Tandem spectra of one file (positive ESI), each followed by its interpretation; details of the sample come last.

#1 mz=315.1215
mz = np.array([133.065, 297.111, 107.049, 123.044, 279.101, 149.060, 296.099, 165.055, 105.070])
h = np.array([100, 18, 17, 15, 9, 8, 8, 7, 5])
label = ["C9H9O+ loss of C9H10O4", "C18H17O4+ loss of H2O", "C7H7O+", "C7H7O2+ loss of C11H12O3", "C18H15O3+ loss of 2 H2O", "C9H9O2+ loss of C9H10O3", "", "C9H9O3+ loss of C9H10O2", "C8H9+"]
Annotation?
[M+H]+ of C18H18O5; a weak lead is 6-Hydroxyenterolactone, O=C1OCC(Cc2cccc(O)c2)C1Cc1cc(O)ccc1O or something close to it. Confidence 0.52. RT = 3.6 min.
Chance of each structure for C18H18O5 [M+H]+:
  5-Hydroxyenterolactone, O=C1OCC(Cc2cccc(O)c2)C1Cc1cc(O)cc(O)c1 (0.26)
  4'-Hydroxyenterolactone, O=C1OCC(Cc2ccc(O)c(O)c2)C1Cc1cccc(O)c1 (0.10)
  4-Hydroxyenterolactone, O=C1OCC(Cc2cccc(O)c2)C1Cc1ccc(O)c(O)c1 (0.08)
  6'-Hydroxyenterolactone, O=C1OCC(Cc2cc(O)ccc2O)C1Cc1cccc(O)c1 (0.04)
  6-Hydroxyenterolactone, O=C1OCC(Cc2cccc(O)c2)C1Cc1cc(O)ccc1O (0.04)
  none of these (0.48)

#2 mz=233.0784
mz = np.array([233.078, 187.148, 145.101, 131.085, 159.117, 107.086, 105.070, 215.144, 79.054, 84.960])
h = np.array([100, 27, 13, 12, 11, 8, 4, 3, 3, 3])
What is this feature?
Ion C11H14NaO4+, likely [M+Na]+ of C11H14O4; structure open. RT = 3.4 min

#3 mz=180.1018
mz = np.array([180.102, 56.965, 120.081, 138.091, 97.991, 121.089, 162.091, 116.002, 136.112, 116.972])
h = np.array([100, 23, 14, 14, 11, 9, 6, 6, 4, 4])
label = ["precursor", "", "C8H10N+ loss of C2H4O2", "C8H12NO+ loss of C2H2O", "", "C8H11N+•", "C10H12NO+ loss of H2O", "", "C9H14N+ loss of CO2", ""]
Which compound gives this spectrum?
Composition C10H14NO2+; not identified further. Confidence 0.99. RT = 3.4 min

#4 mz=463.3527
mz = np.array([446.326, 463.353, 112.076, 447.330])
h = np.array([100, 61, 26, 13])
label = ["C27H44NO4+ loss of NH3", "precursor", "C6H10NO+", ""]
Annotation?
Composition C27H47N2O4+; not identified further. A better scan would help confirm this. Confidence 0.95. RT = 3.7 min

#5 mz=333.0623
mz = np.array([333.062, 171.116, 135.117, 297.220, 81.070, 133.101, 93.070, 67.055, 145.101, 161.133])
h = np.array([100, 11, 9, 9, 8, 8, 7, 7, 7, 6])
label = ["precursor", "", "", "", "C6H9+", "C10H13+ loss of C2HN4NaO4S", "C7H9+", "C5H7+", "", ""]
Annotation?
Composition C12H14N4NaO4S+; not identified further. Likely class: Benzene and substituted derivatives. Another ion of the same compound would help confirm this. Confidence 0.98. RT = 3.8 min

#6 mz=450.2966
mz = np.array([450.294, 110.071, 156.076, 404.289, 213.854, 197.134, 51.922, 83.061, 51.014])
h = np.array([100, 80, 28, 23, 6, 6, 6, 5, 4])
label = ["precursor", "C5H8N3+", "C6H10N3O2+", "C23H38N3O3+ loss of CH2O2", "", "", "", "C4H7N2+", ""]
What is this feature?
Ion C24H40N3O5+, likely [M+H]+ of C24H39N3O5; structure open. Confidence 0.74. RT = 3.9 min

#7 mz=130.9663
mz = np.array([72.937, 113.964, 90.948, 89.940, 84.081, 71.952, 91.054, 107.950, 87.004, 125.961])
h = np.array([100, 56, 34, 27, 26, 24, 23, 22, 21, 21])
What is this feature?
Likely inorganic or metal-containing ion. Confidence 0.80. RT = 3.5 min

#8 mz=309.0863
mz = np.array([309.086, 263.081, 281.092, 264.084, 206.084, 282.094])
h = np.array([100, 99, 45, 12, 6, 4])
label = ["precursor", "C16H11N2O2+ loss of CH2O2", "C16H13N2O3+ loss of CO", "", "", ""]
Which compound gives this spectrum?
[M+H]+ of C17H12N2O4, probably Flazin, O=C(O)c1cc2c([nH]c3ccccc32)c(-c2ccc(CO)o2)n1. Confidence 0.75. RT = 3.8 min.
Chance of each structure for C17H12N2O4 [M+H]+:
  Flazin, O=C(O)c1cc2c([nH]c3ccccc32)c(-c2ccc(CO)o2)n1 (0.75)
  none of these (0.25)

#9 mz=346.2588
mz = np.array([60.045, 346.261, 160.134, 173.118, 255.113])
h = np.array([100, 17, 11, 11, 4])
label = ["C2H6NO+", "precursor", "C8H18NO2+ loss of C10H18O3", "C9H17O3+ loss of C9H19NO2", ""]
Best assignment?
Tentative composition C18H36NO5+. A better scan would help confirm this. Confidence 0.85. RT = 3.8 min

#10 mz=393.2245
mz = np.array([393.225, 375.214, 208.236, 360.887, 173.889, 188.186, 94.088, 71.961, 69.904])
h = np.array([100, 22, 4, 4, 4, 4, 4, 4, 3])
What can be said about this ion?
Ion C20H34NaO6+, likely [M+Na]+ of C20H34O6; structure open. RT = 3.9 min

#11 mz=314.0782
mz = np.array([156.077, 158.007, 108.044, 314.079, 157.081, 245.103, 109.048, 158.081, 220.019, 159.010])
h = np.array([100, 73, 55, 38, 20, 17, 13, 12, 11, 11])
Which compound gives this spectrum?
Fragments with one fitting formula: 158.081 C7H12NO3+, 156.077 C6H10N3O2+, 108.044 C6H6NO+. No formula scored well. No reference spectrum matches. RT = 3.6 min

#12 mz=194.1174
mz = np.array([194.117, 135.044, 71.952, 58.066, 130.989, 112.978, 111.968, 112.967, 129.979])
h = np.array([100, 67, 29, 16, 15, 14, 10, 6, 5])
label = ["precursor", "C8H7O2+ loss of C3H9N", "", "C3H8N+ loss of C8H8O2", "", "", "", "", ""]
Best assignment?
Ion C11H16NO2+, likely [M]+ of C11H16NO2; structure open. Confidence 0.81. RT = 3.9 min.
Chance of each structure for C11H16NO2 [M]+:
  (4-carboxyphenyl)methyl-trimethylazanium, C[N+](C)(C)Cc1ccc(C(=O)O)cc1 (0.48)
  (3-carboxyphenyl)methyl-trimethylazanium, C[N+](C)(C)Cc1cccc(C(=O)O)c1 (0.03)
  none of these (0.49)

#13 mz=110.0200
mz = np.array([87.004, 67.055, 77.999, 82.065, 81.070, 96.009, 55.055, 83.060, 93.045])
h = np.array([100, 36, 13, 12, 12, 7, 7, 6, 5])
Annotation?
Reads as magnesium adduct ion (MgC2H4N3O+). A better scan would help confirm this. Confidence 0.90. RT = 3.6 min

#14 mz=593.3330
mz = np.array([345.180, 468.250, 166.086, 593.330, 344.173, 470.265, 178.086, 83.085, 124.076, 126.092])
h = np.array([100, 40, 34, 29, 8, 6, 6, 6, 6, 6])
label = ["C19H25N2O4+", "C26H34N3O5+ loss of C7H11NO", "C9H12NO2+", "precursor", "", "C26H36N3O5+ loss of C7H9NO", "C10H12NO2+", "C6H11+", "C7H10NO+", "C7H12NO+"]
Which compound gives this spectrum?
[M+H]+ of C33H44N4O6; best candidate, uncertain: Urobilinogen, CCC1=C(C)C(Cc2[nH]c(Cc3[nH]c(CC4NC(=O)C(C)=C4CC)c(C)c3CCC(=O)O)c(CCC(=O)O)c2C)NC1=O. Likely class: Tetrapyrroles and derivatives. Confidence 0.53. RT = 3.8 min.
Chance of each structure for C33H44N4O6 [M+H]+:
  Urobilinogen, CCC1=C(C)C(Cc2[nH]c(Cc3[nH]c(CC4NC(=O)C(C)=C4CC)c(C)c3CCC(=O)O)c(CCC(=O)O)c2C)NC1=O (0.53)
  none of these (0.47)

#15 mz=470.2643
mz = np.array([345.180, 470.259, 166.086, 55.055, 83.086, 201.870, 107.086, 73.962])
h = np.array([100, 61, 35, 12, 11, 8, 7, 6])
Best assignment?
Tentative formulas, best first: C26H36N3O5+ (score 0.51, explains 83%). If right, neutral C26H35N3O5, [M+H]+. If C26H36N3O5+: fragments: 345.180 C19H25N2O4+, 166.086 C9H12NO2+, 107.086 C8H11+, 83.086 C6H11+, 55.055 C4H7+. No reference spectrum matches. RT = 3.9 min

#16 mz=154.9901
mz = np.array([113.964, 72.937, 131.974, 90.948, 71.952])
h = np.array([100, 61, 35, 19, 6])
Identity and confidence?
Likely inorganic or metal-containing ion. Confidence 0.80. RT = 3.6 min

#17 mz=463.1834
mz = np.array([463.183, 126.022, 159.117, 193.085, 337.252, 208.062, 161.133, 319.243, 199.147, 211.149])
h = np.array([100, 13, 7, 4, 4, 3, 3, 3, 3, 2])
label = ["precursor", "", "C12H15+", "C11H13O3+", "", "C13H8N2O+•", "C12H17+", "", "", ""]
Which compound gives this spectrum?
[M+Na]+ of C24H28N2O6; best candidate, uncertain: Diferuloyl putrescine, COc1cc(C=CC(=O)NCCCCNC(=O)C=Cc2ccc(O)c(OC)c2)ccc1O. Likely class: Cinnamic acids and derivatives. Another ion of the same compound would help confirm this. Confidence 0.52. RT = 3.8 min

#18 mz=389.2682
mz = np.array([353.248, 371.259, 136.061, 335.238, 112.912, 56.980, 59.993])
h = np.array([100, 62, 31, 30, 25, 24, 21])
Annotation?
Composition C24H37O4+; not identified further. RT = 3.6 min

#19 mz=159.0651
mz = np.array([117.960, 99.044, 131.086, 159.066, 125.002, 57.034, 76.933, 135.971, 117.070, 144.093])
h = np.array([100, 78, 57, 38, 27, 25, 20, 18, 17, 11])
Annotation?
Tentative composition C7H11O4+. A better scan would help confirm this. RT = 3.5 min

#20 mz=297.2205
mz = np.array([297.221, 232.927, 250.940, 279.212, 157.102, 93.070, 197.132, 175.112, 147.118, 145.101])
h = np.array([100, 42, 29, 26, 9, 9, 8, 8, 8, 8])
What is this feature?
Tentative composition C21H29O+. RT = 4.0 min

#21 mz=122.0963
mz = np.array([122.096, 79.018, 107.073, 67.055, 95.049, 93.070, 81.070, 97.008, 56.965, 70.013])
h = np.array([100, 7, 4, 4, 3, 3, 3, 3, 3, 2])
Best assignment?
Composition C8H12N+; not identified further. RT = 3.7 min

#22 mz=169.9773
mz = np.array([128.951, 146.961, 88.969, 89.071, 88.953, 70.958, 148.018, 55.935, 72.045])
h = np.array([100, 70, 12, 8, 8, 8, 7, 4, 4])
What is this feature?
Likely inorganic or metal-containing ion. Confidence 0.80. RT = 3.5 min

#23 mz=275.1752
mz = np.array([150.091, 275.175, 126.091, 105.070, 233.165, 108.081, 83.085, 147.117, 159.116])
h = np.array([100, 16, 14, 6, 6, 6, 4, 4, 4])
label = ["C9H12NO+ loss of C7H11NO", "precursor", "C7H12NO+ loss of C9H11NO", "C8H9+ loss of C8H14N2O2", "C14H21N2O+ loss of C2H2O", "C7H10N+ loss of C9H13NO2", "C6H11+ loss of C10H12N2O2", "C11H15+ loss of C5H8N2O2", "C12H15+ loss of C4H8N2O2"]
What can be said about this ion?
Ion C16H23N2O2+, likely [M+H]+ of C16H22N2O2; structure open. Confidence 0.72. RT = 3.7 min

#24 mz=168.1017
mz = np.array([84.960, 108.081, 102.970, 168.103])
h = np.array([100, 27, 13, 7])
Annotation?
Tentative composition C9H14NO2+. Much of the strong signal is not assigned to this ion. RT = 3.7 min

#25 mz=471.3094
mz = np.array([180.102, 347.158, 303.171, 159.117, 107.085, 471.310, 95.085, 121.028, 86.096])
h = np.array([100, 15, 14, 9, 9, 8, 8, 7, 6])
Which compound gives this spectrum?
Fragments with one fitting formula: 159.117 C12H15+, 107.085 C8H11+, 95.085 C7H11+, 86.096 C5H12N+. No formula scored well. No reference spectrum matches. RT = 3.8 min

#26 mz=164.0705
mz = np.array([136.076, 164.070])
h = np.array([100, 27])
label = ["C8H10NO+ loss of CO", "precursor"]
Best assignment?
Composition C9H10NO2+; not identified further. A better scan would help confirm this. Confidence 0.97. RT = 3.3 min

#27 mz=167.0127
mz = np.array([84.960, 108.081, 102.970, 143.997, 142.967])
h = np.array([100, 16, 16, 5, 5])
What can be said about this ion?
Likely inorganic or metal-containing ion. Confidence 0.80. RT = 3.4 min

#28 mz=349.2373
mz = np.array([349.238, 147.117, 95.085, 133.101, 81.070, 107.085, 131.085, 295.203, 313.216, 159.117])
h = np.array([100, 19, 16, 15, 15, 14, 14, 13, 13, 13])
label = ["precursor", "C11H15+", "C7H11+", "C10H13+", "C6H9+", "C8H11+", "C10H11+", "", "C21H29O2+ loss of 2 H2O", "C12H15+ loss of C9H18O4"]
Identity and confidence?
[M+H]+ of C21H32O4; probably Alfadolone, CC12CC(=O)C3C(CCC4CC(O)CCC43C)C1CCC2C(=O)CO or a near isomer. Likely class: Steroids and steroid derivatives. Confidence 0.71. RT = 3.5 min.
Chance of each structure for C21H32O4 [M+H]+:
  Alfadolone, CC12CC(=O)C3C(CCC4CC(O)CCC43C)C1CCC2C(=O)CO (0.33)
  CC1(O)CCC2C(CCC3C2C(=O)CC2(C)C(C(=O)CO)CCC32)C1 (0.07)
  CC12CC(=O)C3C(CCC4CC(O)CCC43C)C1CCC2CC(=O)O (0.07)
  CC(=O)C1CCC2C3CCC4CC(O)C(O)CC4(C)C3C(=O)CC12C (0.05)
  none of these (0.48)

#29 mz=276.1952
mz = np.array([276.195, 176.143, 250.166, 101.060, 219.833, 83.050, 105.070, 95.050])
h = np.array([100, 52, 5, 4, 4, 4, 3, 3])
label = ["precursor", "C12H18N+ loss of C5H8O2", "", "C5H9O2+ loss of C12H17N", "", "C5H7O+ loss of C12H19NO", "C8H9+ loss of C9H17NO2", "C6H7O+ loss of C11H19NO"]
Annotation?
Ion C17H26NO2+, likely [M+H]+ of C17H25NO2; structure open. A better scan would help confirm this. Confidence 0.82. RT = 3.6 min

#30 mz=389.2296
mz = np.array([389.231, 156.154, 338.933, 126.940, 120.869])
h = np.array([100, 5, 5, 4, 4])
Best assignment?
Composition C21H34NaO5+; not identified further. A better scan would help confirm this. RT = 3.5 min

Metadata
Species: Rattus
Instrument: Q Exactive
Preparation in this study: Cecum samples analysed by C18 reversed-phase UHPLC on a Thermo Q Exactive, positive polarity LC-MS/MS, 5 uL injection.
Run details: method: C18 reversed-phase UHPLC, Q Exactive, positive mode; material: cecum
Study: SEED - Rat Cecum
